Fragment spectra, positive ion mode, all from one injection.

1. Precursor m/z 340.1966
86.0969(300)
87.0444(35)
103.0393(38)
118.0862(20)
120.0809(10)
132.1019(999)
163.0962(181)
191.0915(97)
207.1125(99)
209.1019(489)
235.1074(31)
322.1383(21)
Fragments with one fitting formula: 132.1019 C6H14NO2+, 86.0969 C5H12N+. Commonly read as 86.0969 (leucine or isoleucine immonium), though other structures fit. tR 67 s.

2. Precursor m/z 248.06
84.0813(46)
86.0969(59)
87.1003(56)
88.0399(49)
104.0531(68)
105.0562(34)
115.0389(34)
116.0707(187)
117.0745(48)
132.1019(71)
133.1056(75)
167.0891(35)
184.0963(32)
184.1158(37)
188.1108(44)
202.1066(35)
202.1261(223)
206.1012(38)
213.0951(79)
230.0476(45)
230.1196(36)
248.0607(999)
Fragments with one fitting formula: 116.0707 C5H10NO2+, 115.0389 C5H7O3+, 88.0399 C3H6NO2+, 86.0969 C5H12N+, 84.0813 C5H10N+. Commonly read as 86.0969 (leucine or isoleucine immonium), 84.0813 (lysine or pipecolate immonium), though other structures fit. tR 67 s.

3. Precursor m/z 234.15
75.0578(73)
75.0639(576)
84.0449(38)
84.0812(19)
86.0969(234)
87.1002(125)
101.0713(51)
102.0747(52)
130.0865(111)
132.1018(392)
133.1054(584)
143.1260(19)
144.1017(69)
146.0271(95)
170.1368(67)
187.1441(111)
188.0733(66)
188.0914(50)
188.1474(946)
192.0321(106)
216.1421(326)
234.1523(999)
Fragments with one fitting formula: 130.0865 C6H12NO2+, 86.0969 C5H12N+. Commonly read as 86.0969 (leucine or isoleucine immonium), though other structures fit. tR 67 s.

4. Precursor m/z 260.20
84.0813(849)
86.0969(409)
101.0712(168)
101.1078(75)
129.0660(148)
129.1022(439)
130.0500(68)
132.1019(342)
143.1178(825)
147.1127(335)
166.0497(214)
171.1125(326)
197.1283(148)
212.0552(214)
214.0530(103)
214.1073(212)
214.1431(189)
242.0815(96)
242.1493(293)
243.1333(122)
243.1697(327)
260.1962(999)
Fragments with one fitting formula: 86.0969 C5H12N+, 84.0813 C5H10N+. Commonly read as 86.0969 (leucine or isoleucine immonium), 84.0813 (lysine or pipecolate immonium), though other structures fit. tR 68 s.

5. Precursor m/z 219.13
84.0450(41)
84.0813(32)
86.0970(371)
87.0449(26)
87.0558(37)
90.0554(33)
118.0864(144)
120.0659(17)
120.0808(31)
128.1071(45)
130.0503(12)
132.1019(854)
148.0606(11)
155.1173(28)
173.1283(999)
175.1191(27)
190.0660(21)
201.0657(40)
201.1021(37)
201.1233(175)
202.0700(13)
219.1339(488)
No annotation. tR 69 s.

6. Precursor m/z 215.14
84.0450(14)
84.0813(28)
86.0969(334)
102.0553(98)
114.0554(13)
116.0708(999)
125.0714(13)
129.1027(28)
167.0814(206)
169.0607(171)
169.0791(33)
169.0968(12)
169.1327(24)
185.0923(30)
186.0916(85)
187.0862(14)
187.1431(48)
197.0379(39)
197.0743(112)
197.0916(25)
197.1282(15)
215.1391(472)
Fragments with one fitting formula: 116.0708 C5H10NO2+, 102.0553 C4H8NO2+, 86.0969 C5H12N+. Commonly read as 86.0969 (leucine or isoleucine immonium), though other structures fit. tR 72 s.

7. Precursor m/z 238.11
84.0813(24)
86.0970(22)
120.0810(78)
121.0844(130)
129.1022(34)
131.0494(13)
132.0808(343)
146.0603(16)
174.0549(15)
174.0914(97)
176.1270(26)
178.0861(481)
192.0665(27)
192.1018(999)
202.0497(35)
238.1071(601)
Fragments with one fitting formula: 132.0808 C9H10N+, 120.0810 C8H10N+. tR 73 s.

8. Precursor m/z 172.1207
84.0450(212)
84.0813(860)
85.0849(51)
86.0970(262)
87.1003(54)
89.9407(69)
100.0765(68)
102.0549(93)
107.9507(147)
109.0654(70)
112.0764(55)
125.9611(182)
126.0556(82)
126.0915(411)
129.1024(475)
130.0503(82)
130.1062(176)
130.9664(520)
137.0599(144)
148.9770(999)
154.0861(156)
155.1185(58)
Fragments with one fitting formula: 129.1024 C6H13N2O+, 126.0915 C7H12NO+, 102.0549 C4H8NO2+. tR 76 s.

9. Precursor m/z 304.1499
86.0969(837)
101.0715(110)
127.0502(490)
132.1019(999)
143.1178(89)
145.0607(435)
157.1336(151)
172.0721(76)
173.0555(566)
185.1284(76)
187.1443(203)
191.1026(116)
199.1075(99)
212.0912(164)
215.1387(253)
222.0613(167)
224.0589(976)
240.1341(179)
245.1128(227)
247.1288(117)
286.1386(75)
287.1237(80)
Fragments with one fitting formula: 173.0555 C6H9N2O4+, 157.1336 C8H17N2O+, 145.0607 C5H9N2O3+, 143.1178 C7H15N2O+, 132.1019 C6H14NO2+, 127.0502 C5H7N2O2+, 101.0715 C4H9N2O+, 86.0969 C5H12N+. Commonly read as 86.0969 (leucine or isoleucine immonium), though other structures fit. tR 79 s.

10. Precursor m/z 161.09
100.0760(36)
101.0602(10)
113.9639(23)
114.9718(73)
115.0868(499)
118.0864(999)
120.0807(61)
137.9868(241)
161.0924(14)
Not annotated. tR 79 s.

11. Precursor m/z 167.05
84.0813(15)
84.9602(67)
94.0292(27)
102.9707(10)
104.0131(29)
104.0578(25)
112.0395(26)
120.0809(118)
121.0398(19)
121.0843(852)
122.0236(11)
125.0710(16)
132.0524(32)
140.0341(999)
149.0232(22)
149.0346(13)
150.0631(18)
Fragments with one fitting formula: 120.0809 C8H10N+. tR 81 s.

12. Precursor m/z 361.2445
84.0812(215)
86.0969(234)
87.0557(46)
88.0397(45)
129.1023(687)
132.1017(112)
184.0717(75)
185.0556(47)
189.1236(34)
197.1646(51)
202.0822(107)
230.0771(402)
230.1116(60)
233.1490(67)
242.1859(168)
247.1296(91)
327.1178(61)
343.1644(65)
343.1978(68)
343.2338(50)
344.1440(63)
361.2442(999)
Fragments with one fitting formula: 132.1017 C6H14NO2+, 129.1023 C6H13N2O+, 88.0397 C3H6NO2+, 87.0557 C3H7N2O+, 86.0969 C5H12N+, 84.0812 C5H10N+. Commonly read as 84.0812 (lysine or pipecolate immonium), though other structures fit. tR 82 s.

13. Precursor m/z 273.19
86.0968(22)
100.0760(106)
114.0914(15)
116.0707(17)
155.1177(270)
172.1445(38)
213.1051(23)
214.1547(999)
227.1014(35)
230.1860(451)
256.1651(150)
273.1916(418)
Fragments with one fitting formula: 155.1177 C8H15N2O+. tR 84 s.

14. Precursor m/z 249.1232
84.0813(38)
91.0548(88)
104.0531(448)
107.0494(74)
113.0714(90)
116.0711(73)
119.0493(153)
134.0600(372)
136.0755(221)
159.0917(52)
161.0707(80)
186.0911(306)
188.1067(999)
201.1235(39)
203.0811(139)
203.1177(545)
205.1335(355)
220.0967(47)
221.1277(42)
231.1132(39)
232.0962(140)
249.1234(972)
Fragments with one fitting formula: 159.0917 C10H11N2+, 136.0755 C8H10NO+, 116.0711 C5H10NO2+, 113.0714 C5H9N2O+, 107.0494 C7H7O+, 91.0548 C7H7+. Commonly read as 136.0755 (tyrosine immonium), though other structures fit. tR 86 s.

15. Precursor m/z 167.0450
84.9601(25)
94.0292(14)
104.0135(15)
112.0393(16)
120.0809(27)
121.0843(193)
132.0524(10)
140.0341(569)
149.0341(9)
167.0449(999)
Fragments with one fitting formula: 140.0341 C6H6NO3+. tR 86 s.

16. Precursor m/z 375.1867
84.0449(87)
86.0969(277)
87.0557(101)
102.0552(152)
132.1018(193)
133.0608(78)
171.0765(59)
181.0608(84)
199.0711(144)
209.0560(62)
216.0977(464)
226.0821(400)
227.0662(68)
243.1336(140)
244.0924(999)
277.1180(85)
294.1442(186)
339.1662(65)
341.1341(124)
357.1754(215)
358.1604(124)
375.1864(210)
Fragments with one fitting formula: 171.0765 C7H11N2O3+, 132.1018 C6H14NO2+, 102.0552 C4H8NO2+, 87.0557 C3H7N2O+, 86.0969 C5H12N+, 84.0449 C4H6NO+. Commonly read as 86.0969 (leucine or isoleucine immonium), though other structures fit. tR 90 s.

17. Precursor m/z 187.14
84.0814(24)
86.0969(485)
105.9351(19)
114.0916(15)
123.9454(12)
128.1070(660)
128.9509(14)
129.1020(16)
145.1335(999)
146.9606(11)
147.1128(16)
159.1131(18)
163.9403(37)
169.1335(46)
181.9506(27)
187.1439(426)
Unknown. tR 91 s.

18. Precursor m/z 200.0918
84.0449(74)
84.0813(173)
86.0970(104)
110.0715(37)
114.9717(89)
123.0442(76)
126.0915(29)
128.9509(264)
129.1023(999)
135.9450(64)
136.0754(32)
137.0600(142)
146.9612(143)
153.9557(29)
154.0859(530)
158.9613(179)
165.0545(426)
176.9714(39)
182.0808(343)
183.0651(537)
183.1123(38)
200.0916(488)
Fragments with one fitting formula: 154.0859 C8H12NO2+, 137.0600 C8H9O2+, 123.0442 C7H7O2+, 86.0970 C5H12N+, 84.0813 C5H10N+, 84.0449 C4H6NO+. Commonly read as 84.0813 (lysine or pipecolate immonium), though other structures fit. tR 93 s.

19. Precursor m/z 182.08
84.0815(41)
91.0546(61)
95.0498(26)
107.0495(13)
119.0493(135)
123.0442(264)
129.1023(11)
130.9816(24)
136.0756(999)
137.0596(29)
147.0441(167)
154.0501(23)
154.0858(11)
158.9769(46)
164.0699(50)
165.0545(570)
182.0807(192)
Fragments with one fitting formula: 136.0756 C8H10NO+, 123.0442 C7H7O2+, 91.0546 C7H7+. Commonly read as 136.0756 (tyrosine immonium), though other structures fit. tR 93 s.

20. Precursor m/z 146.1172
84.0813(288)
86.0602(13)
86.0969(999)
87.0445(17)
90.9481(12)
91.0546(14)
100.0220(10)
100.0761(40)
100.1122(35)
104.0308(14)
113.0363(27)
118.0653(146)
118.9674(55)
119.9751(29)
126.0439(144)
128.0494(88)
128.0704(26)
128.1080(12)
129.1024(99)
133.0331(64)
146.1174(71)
Fragments with one fitting formula: 86.0969 C5H12N+, 84.0813 C5H10N+. Commonly read as 86.0969 (leucine or isoleucine immonium), 84.0813 (lysine or pipecolate immonium), though other structures fit. tR 95 s.

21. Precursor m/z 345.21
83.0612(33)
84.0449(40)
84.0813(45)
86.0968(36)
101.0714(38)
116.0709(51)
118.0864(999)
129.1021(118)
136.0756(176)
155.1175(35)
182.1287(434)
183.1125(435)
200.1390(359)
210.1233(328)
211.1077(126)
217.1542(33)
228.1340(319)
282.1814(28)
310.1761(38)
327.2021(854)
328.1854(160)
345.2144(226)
Fragments with one fitting formula: 136.0756 C8H10NO+, 129.1021 C6H13N2O+, 118.0864 C5H12NO2+, 116.0709 C5H10NO2+. Commonly read as 136.0756 (tyrosine immonium), though other structures fit. tR 95 s.

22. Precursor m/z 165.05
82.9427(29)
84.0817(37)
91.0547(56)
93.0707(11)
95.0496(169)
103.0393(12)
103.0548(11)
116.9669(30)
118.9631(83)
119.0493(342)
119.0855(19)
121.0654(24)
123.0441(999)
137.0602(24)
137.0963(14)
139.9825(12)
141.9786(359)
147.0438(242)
Fragments with one fitting formula: 91.0547 C7H7+. tR 98 s.

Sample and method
Sample origin: Homo sapiens
Acquired on: Q Exactive
Method: Q Exactive
Material: feces
Title: AMG SeedGrant
